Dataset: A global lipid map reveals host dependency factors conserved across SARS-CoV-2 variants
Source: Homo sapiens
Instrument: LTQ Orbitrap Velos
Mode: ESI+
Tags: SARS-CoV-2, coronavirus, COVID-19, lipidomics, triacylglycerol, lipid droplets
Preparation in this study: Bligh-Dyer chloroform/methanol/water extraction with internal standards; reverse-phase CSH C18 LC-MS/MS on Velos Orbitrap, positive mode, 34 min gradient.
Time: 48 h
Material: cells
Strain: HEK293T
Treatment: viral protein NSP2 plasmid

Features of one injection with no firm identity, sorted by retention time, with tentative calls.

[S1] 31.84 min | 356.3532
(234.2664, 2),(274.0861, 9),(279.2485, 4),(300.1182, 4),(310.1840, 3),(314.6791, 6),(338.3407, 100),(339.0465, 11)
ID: Best ion formula, uncertain: C22H46NO2+.

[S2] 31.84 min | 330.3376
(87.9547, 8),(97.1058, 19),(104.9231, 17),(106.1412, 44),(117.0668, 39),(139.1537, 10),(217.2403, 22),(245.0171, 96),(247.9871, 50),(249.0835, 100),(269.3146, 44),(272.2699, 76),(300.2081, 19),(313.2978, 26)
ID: Ion formula C20H44NO2+; adduct and structure open. A better scan would help confirm this. Much of the strong signal is not assigned to this ion.

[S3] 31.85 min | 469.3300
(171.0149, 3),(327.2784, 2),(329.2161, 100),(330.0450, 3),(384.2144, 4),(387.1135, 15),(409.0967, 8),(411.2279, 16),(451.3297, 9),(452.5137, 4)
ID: Best ion formula, uncertain: C28H46NaO4+. A better scan would help confirm this. Much of the strong signal is not assigned to this ion.
